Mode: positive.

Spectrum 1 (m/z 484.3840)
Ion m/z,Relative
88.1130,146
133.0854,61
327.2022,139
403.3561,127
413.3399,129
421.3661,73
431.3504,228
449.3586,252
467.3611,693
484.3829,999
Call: Best ion formula, uncertain: C24H54NO8+. The call may need more than this one scan. RT = 1.2 min

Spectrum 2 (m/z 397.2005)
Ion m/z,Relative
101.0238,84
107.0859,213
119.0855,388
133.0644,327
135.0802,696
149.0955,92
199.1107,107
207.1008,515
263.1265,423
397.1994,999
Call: Best ion formula, uncertain: C24H29O5+. RT = 1.2 min.
Possible structures for C24H30O6 [M+H-H2O]+ (probability): Dimethyldibenzylidene sorbitol, Cc1ccc(C2OC3COC(c4ccc(C)c(C)c4)OC3C(C(O)CO)O2)cc1C (0.10) | Cc1cc(C)cc(C2OC3COC(c4cc(C)cc(C)c4)OC3C(C(O)CO)O2)c1 (0.03) | none of these (0.87)
Peak formulas, by exact mass: 101.0238 = C4H5O3+ | 107.0859 = C8H11+ | 119.0855 = C9H11+ | 133.0644 = C9H9O+ | 135.0802 = C9H11O+ | 149.0955 = C10H13O+ | 199.1107 = C14H15O+ | 207.1008 = C12H15O3+ | 263.1265 = C15H19O4+ | 397.1994 = C24H29O5+ precursor

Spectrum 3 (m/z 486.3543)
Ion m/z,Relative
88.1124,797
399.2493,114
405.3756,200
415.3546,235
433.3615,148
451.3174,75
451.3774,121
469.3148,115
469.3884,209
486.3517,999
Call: By mass alone: 88.1124 C5H14N+. RT = 1.2 min

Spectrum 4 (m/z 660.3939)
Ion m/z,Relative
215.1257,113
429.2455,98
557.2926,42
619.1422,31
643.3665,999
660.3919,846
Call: [M+NH4]+ of C33H54O12; best candidate, uncertain: CC1(C)COC(=O)CCCCC(=O)OCC(C)(C)COC(=O)CCCCC(=O)OCC(C)(C)COC(=O)CCCCC(=O)OC1. RT = 1.2 min.
Possible structures for C33H54O12 [M+NH4]+ (probability): CC1(C)COC(=O)CCCCC(=O)OCC(C)(C)COC(=O)CCCCC(=O)OCC(C)(C)COC(=O)CCCCC(=O)OC1 (0.55) | CC1CCOC(=O)CCCCC(=O)OCC(C)(C)COC(=O)CCCCC(=O)OCC(C)(C)COC(=O)CCCCC(=O)OC1 (in silico) (0.03) | none of these (0.42)
Peak formulas, by exact mass: 215.1257 = C11H19O4+ | 429.2455 = C22H37O8+ | 557.2926 = C28H45O11+ | 643.3665 = C33H55O12+ (loss of NH3) | 660.3919 = C33H58NO12+ precursor

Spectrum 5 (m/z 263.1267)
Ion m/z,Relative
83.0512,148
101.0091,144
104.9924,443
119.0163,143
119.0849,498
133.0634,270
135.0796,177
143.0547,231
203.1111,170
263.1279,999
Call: By mass alone: 119.0849 C9H11+. RT = 1.2 min

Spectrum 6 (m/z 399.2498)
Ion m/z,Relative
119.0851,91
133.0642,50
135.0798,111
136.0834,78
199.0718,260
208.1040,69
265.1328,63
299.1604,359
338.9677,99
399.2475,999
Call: [M+H]+ of C18H39O7P; best candidate, uncertain: Tri(butoxyethyl)phosphate, CCCCOCCOP(=O)(OCCOCCCC)OCCOCCCC. RT = 1.2 min.
Possible structures for C18H39O7P [M+H]+ (probability): Tri(butoxyethyl)phosphate, CCCCOCCOP(=O)(OCCOCCCC)OCCOCCCC (0.71) | tris[1-(2-methylpropoxy)ethyl] phosphate, CC(C)COC(C)OP(=O)(OC(C)OCC(C)C)OC(C)OCC(C)C (0.04) | none of these (0.25)
Peak formulas, by exact mass: 119.0851 = C9H11+ | 133.0642 = C9H9O+ | 135.0798 = C9H11O+ | 199.0718 = C6H16O5P+ | 299.1604 = C12H28O6P+ | 399.2475 = C18H40O7P+ precursor

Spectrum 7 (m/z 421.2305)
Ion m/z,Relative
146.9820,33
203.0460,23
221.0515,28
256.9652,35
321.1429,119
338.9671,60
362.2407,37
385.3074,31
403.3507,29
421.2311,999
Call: [M+Na]+ of C18H39O7P; best candidate, uncertain: Tri(butoxyethyl)phosphate, CCCCOCCOP(=O)(OCCOCCCC)OCCOCCCC. RT = 1.2 min

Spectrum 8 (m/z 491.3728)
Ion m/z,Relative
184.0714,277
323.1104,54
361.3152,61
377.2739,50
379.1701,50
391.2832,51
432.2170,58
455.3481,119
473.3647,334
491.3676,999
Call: Losses from the precursor: 2 H2O to 455.3481. RT = 1.2 min

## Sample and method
Study design: Serum lipidomics of patients with secondary progressive multiple sclerosis (SPMS) compared with benign multiple sclerosis (BMS). The aim is to find lipid biomarkers that distinguish SPMS from BMS. Pooled plasma, lipid standards and experiment pool runs serve as controls.
Preparation in this study: Serum lipid extraction.
This injection: method: LC-QTOF positive mode; run type: pooled QC
Title: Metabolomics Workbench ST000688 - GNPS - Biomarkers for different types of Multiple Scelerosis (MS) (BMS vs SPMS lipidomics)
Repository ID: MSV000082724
